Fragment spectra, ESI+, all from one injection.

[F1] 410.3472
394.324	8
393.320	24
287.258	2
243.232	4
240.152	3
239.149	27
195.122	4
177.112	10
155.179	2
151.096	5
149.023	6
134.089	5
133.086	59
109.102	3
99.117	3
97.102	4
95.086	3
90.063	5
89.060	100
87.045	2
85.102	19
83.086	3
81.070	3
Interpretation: [M+NH4]+ of C21H44O6; a weak lead is 2-[2-[2-[2-(2-undecoxyethoxy)ethoxy]ethoxy]ethoxy]ethanol, CCCCCCCCCCCOCCOCCOCCOCCOCCO or something close to it. Confidence 0.65. It comes off at 325 s.
Peaks:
393.320 C21H45O6+ (loss of NH3)
239.149 C10H23O6+ (loss of C11H25N)
151.096 C6H15O4+
85.102 C6H13+
Chance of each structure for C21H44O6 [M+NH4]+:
2-[2-[2-[2-(2-undecoxyethoxy)ethoxy]ethoxy]ethoxy]ethanol, CCCCCCCCCCCOCCOCCOCCOCCOCCO (0.65)
CC(C)CCCCCCCCOCCOCCOCCOCCOCCO (0.05)
none of these (0.30)

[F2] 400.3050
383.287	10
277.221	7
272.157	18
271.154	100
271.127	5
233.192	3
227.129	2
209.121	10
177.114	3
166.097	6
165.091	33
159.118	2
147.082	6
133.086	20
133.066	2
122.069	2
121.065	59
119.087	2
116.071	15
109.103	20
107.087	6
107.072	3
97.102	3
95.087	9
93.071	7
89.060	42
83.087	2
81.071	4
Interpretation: [M+NH4]+ of C22H38O5; a weak lead is Triton X-45(n=4), CC(C)(C)CC(C)(C)c1ccc(OCCOCCOCCOCCO)cc1 or something close to it. Confidence 0.51. It comes off at 357 s.
Peaks:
271.154 C14H23O5+ (loss of C8H19N)
165.091 C10H13O2+
121.065 C8H9O+
Chance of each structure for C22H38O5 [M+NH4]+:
Triton X-45(n=4), CC(C)(C)CC(C)(C)c1ccc(OCCOCCOCCOCCO)cc1 (0.35)
none of these (0.65)

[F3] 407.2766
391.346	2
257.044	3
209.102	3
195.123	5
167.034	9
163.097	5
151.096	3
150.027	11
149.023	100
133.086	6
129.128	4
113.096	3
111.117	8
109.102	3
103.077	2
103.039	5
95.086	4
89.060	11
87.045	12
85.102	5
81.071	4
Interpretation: Low-mass fragments fit 163.097 C7H15O4+, 133.086 C6H13O3+, 111.117 C8H15+, 103.039 C4H7O3+, 89.060 C4H9O2+, 87.045 C4H7O2+. Candidate ion formulas, none certain: C22H40NaO5+ (85% of fragment height). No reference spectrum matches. It comes off at 337 s.

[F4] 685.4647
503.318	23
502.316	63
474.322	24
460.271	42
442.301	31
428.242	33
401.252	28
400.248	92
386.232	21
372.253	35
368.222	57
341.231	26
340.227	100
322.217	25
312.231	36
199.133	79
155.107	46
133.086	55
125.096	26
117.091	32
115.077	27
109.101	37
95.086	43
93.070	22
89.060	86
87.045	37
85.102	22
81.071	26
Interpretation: Low-mass fragments fit 155.107 C9H15O2+, 133.086 C6H13O3+, 117.091 C6H13O2+, 109.101 C8H13+, 95.086 C7H11+, 93.070 C7H9+, 89.060 C4H9O2+, 87.045 C4H7O2+, 85.102 C6H13+, 81.071 C6H9+. Formula: undetermined. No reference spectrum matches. It comes off at 344 s.

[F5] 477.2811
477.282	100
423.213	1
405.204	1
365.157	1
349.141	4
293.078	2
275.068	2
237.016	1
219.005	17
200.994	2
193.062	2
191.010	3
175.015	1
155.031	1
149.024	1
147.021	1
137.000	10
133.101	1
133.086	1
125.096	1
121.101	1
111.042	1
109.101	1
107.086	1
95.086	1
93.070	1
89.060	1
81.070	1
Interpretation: Best ion formula, uncertain: C25H42NaO7+. Another ion of the same compound would help confirm this. It comes off at 330 s.

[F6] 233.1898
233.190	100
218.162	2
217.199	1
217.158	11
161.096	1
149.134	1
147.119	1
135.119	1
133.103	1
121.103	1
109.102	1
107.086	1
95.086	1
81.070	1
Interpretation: Best ion formula, uncertain: C16H25O+. Possibly formed in the source. Confidence 0.89. It comes off at 321 s.
Peaks:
233.190 C16H25O+ precursor
217.158 C15H21O+ (loss of CH4)
161.096 C11H13O+ (loss of C5H12)
109.102 C8H13+ (loss of C8H12O)
107.086 C8H11+ (loss of C8H14O)
95.086 C7H11+ (loss of C9H14O)
81.070 C6H9+ (loss of C10H16O)

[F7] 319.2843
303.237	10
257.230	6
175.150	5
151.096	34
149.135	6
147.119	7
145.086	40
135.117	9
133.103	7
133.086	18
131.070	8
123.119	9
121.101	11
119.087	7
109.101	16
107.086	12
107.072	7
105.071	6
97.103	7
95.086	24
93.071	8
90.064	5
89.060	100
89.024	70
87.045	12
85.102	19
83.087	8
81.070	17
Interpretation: [M+H]+ of C18H38O4; a weak lead is Triethylene Glycol Monododecyl Ether, CCCCCCCCCCCCOCCOCCOCCO or something close to it. Confidence 0.53. It comes off at 336 s.
Peaks:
151.096 C6H15O4+ (loss of C12H24)
145.086 C7H13O3+ (loss of C11H26O)
135.117 C10H15+ (loss of C8H24O4)
131.070 C6H11O3+ (loss of C12H28O)
109.101 C8H13+
107.086 C8H11+
95.086 C7H11+
89.024 C3H5O3+
87.045 C4H7O2+
85.102 C6H13+
81.070 C6H9+
Chance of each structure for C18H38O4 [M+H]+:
Triethylene Glycol Monododecyl Ether, CCCCCCCCCCCCOCCOCCOCCO (0.53)
2-[2-[2-(3-methylundecoxy)ethoxy]ethoxy]ethanol, CCCCCCCCC(C)CCOCCOCCOCCO (0.03)
none of these (0.44)

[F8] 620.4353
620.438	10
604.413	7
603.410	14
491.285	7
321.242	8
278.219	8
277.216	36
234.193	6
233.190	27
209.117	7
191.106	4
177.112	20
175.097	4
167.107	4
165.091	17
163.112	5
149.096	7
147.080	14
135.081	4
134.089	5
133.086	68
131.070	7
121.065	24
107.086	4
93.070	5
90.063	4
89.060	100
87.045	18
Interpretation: [M+NH4]+ of C32H58O10; best candidate, uncertain: Igepal CA, CC(C)(C)CC(C)(C)c1ccc(OCCOCCOCCOCCOCCOCCOCCOCCOCCO)cc1. Confidence 0.55. It comes off at 321 s.
Peaks:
620.438 C32H62NO10+ precursor
603.410 C32H59O10+ (loss of NH3)
491.285 C24H43O10+ (loss of C8H19N)
321.242 C20H33O3+
277.216 C18H29O2+
233.190 C16H25O+
209.117 C12H17O3+
191.106 C12H15O2+
177.112 C8H17O4+
167.107 C10H15O2+
165.091 C10H13O2+
163.112 C11H15O+
147.080 C10H11O+
133.086 C6H13O3+
131.070 C6H11O3+
121.065 C8H9O+
107.086 C8H11+
93.070 C7H9+
89.060 C4H9O2+
87.045 C4H7O2+
Chance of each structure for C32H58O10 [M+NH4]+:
Igepal CA, CC(C)(C)CC(C)(C)c1ccc(OCCOCCOCCOCCOCCOCCOCCOCCOCCO)cc1 (0.55)
CCCCCCCCc1ccc(OCCOCCOCCOCCOCCOCCOCCOCCOCCO)cc1 (0.13)
none of these (0.32)

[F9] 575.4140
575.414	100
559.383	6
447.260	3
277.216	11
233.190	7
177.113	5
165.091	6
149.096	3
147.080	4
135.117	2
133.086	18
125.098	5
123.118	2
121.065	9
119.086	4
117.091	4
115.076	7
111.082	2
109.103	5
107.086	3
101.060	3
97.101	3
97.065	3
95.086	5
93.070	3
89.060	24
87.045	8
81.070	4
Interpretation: C29H60NaO9+; most likely C29H60O9 as [M+Na]+. No structure assigned. Another ion of the same compound would help confirm this. Confidence 0.71. It comes off at 342 s.
Peaks:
575.414 C29H60NaO9+ precursor
559.383 C28H56NaO9+ (loss of CH4)
277.216 C18H29O2+
233.190 C16H25O+
177.113 C8H17O4+
165.091 C10H13O2+
147.080 C10H11O+
135.117 C10H15+
133.086 C6H13O3+
121.065 C8H9O+
119.086 C9H11+
117.091 C6H13O2+
115.076 C6H11O2+
107.086 C8H11+
101.060 C5H9O2+
97.101 C7H13+
97.065 C6H9O+
95.086 C7H11+
93.070 C7H9+
89.060 C4H9O2+
87.045 C4H7O2+
81.070 C6H9+

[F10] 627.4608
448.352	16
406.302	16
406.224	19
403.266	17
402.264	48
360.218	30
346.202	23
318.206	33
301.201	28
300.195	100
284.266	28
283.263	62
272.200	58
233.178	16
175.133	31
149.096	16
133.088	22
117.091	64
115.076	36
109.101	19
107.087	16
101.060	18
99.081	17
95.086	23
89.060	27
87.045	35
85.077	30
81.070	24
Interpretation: Low-mass fragments fit 117.091 C6H13O2+, 115.076 C6H11O2+, 109.101 C8H13+, 101.060 C5H9O2+, 99.081 C6H11O+, 95.086 C7H11+, 89.060 C4H9O2+, 87.045 C4H7O2+, 85.077 C4H9N2+, 81.070 C6H9+. Formula: undetermined. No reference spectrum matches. It comes off at 351 s.

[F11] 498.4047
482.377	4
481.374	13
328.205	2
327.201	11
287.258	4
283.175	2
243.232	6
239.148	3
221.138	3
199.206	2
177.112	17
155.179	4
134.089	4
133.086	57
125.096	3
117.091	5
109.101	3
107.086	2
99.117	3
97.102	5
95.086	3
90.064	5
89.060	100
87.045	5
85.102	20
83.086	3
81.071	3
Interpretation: Low-mass fragments fit 133.086 C6H13O3+, 117.091 C6H13O2+, 97.102 C7H13+, 89.060 C4H9O2+, 87.045 C4H7O2+, 85.102 C6H13+. Formula: undetermined. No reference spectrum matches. It comes off at 323 s.

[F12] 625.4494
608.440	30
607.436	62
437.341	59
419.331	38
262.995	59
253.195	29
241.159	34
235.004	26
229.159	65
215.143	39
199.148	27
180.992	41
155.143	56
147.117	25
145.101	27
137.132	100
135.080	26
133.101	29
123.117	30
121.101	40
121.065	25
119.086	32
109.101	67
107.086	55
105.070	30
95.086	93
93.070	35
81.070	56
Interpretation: Best ion formula, uncertain: C32H65O11+. Another ion of the same compound would help confirm this. Confidence 0.67. It comes off at 342 s.
Peaks:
253.195 C19H25+
241.159 C17H21O+
229.159 C16H21O+
215.143 C15H19O+
199.148 C15H19+
155.143 C10H19O+
147.117 C11H15+
145.101 C11H13+
137.132 C10H17+
133.101 C10H13+
123.117 C9H15+
121.065 C8H9O+
119.086 C9H11+
109.101 C8H13+
107.086 C8H11+
105.070 C8H9+
95.086 C7H11+
93.070 C7H9+
81.070 C6H9+

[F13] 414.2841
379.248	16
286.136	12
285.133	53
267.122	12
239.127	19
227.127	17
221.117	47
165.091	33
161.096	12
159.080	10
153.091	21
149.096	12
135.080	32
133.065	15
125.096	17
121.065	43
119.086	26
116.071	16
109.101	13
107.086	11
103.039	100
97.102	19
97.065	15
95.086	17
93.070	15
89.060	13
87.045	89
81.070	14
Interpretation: C22H40NO6+; most likely C22H36O6 as [M+NH4]+. No structure assigned. Confidence 0.83. It comes off at 320 s.
Peaks:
379.248 C22H35O5+ (loss of H2O + NH3)
285.133 C14H21O6+ (loss of C8H19N)
239.127 C13H19O4+ (loss of C9H21NO2)
227.127 C12H19O4+ (loss of C10H21NO2)
221.117 C13H17O3+ (loss of C9H23NO3)
165.091 C10H13O2+
161.096 C11H13O+
159.080 C11H11O+
153.091 C9H13O2+
133.065 C9H9O+
121.065 C8H9O+
119.086 C9H11+
109.101 C8H13+
107.086 C8H11+
103.039 C4H7O3+
97.102 C7H13+
97.065 C6H9O+
95.086 C7H11+
93.070 C7H9+
87.045 C4H7O2+
81.070 C6H9+
Chance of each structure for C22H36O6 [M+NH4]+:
CC(C)(C)CC(C)(C)c1ccc(OCCOCCOCCOCC(=O)O)cc1 (in silico) (0.11)
2-[2-[2-[2-(4-octylphenoxy)ethoxy]ethoxy]ethoxy]acetic acid, CCCCCCCCc1ccc(OCCOCCOCCOCC(=O)O)cc1 (0.08)
CCCCCC(C)(C)c1ccc(OCCOCCOCCOCC(=O)O)cc1 (0.05)
none of these (0.76)

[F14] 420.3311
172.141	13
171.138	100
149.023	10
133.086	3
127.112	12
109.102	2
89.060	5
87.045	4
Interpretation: C22H46NO6+; most likely C22H42O6 as [M+NH4]+. No structure assigned. Confidence 0.86. It comes off at 344 s.
Peaks:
171.138 C10H19O2+
127.112 C8H15O+
Chance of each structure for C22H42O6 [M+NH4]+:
2-[2-(2-octanoyloxyethoxy)ethoxy]ethyl octanoate, CCCCCCCC(=O)OCCOCCOCCOC(=O)CCCCCCC (0.18)
Triethylene glycol bis(2-ethylhexanoate), CCCCC(CC)C(=O)OCCOCCOCCOC(=O)C(CC)CCCC (0.05)
Span 40, CCCCCCCCCCCCCCCC(=O)OCC(O)C1OCC(O)C1O (0.04)
none of these (0.73)

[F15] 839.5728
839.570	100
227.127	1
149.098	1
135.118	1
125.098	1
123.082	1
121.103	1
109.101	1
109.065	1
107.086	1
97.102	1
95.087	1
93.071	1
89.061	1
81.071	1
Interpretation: Best ion formula, uncertain: C41H84NaO15+. Another ion of the same compound would help confirm this. It comes off at 330 s.

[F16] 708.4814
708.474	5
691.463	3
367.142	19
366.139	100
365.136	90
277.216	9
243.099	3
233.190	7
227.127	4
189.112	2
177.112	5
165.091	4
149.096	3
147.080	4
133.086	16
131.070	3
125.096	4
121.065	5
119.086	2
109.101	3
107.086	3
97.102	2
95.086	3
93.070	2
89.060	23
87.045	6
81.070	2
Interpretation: Best ion formula, uncertain: C36H71NO10P+. The call may need more than this one scan. Confidence 0.53. It comes off at 322 s.
Peaks:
708.474 C36H71NO10P+ precursor
365.136 C15H26O8P+
277.216 C18H29O2+
233.190 C16H25O+
227.127 C12H19O4+
121.065 C8H9O+
87.045 C4H7O2+

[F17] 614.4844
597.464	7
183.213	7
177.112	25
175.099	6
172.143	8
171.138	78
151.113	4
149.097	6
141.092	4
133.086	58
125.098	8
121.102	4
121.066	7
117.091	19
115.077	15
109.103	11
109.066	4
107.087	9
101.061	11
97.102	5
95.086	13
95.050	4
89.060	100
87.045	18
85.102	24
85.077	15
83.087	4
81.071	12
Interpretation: C31H68NO10+; most likely C31H64O10 as [M+NH4]+. No structure assigned. Class: Organooxygen compounds. Confidence 0.75. It comes off at 355 s.
Peaks:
177.112 C8H17O4+
171.138 C10H19O2+
133.086 C6H13O3+
117.091 C6H13O2+
97.102 C7H13+
95.086 C7H11+
89.060 C4H9O2+
85.102 C6H13+
Chance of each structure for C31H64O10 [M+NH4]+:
CCCCCCCCCCCCCOCCOCCOCCOCCOCCOCCOCCOCCOCCO (0.20)
none of these (0.80)

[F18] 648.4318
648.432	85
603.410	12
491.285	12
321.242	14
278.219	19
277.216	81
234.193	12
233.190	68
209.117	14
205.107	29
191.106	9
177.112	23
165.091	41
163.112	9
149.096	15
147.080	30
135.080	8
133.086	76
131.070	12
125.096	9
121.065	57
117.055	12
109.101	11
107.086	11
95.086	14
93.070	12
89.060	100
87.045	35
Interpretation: C33H62NO11+; most likely C33H58O11 as [M+NH4]+. No structure assigned. This scan alone may not settle the call. Confidence 0.78. It comes off at 327 s.
Peaks:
648.432 C33H62NO11+ precursor
603.410 C32H59O10+ (loss of CH3NO)
491.285 C24H43O10+ (loss of C9H19NO)
321.242 C20H33O3+
277.216 C18H29O2+
233.190 C16H25O+
209.117 C12H17O3+
205.107 C9H17O5+
191.106 C12H15O2+
177.112 C8H17O4+
165.091 C10H13O2+
163.112 C11H15O+
147.080 C10H11O+
133.086 C6H13O3+
131.070 C6H11O3+
121.065 C8H9O+
117.055 C5H9O3+
109.101 C8H13+
107.086 C8H11+
95.086 C7H11+
93.070 C7H9+
89.060 C4H9O2+
87.045 C4H7O2+
Chance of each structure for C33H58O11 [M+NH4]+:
CCCCCCCCCc1ccc(OCCOCCOCCOCCOCCOCCOCCOCCOCC(=O)O)cc1 (in silico) (0.08)
CCC(C)CCC(CC)c1ccc(OCCOCCOCCOCCOCCOCCOCCOCCOCC(=O)O)cc1 (0.03)
none of these (0.89)

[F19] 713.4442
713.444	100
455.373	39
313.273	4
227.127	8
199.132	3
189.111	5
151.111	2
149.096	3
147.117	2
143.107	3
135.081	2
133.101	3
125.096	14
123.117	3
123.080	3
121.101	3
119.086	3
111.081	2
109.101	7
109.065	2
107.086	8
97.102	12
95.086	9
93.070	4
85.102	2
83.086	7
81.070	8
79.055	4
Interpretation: Best ion formula, uncertain: C36H66NaO12+. Another ion of the same compound would help confirm this. Confidence 0.59. It comes off at 321 s.
Peaks:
713.444 C36H66NaO12+ precursor
455.373 C27H51O5+
313.273 C19H37O3+
227.127 C12H19O4+
199.132 C11H19O3+
189.111 C9H17O4+
151.111 C10H15O+
147.117 C11H15+
143.107 C8H15O2+
133.101 C10H13+
123.117 C9H15+
119.086 C9H11+
111.081 C7H11O+
109.101 C8H13+
109.065 C7H9O+
107.086 C8H11+
97.102 C7H13+
95.086 C7H11+
93.070 C7H9+
85.102 C6H13+
83.086 C6H11+
81.070 C6H9+
79.055 C6H7+

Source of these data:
Listed for the study as a whole: Homo sapiens, environmental samples
Instrument: Orbitrap (Q-Exactive)
Preparation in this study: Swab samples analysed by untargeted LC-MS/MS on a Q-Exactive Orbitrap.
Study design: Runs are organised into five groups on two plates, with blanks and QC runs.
Material: swab
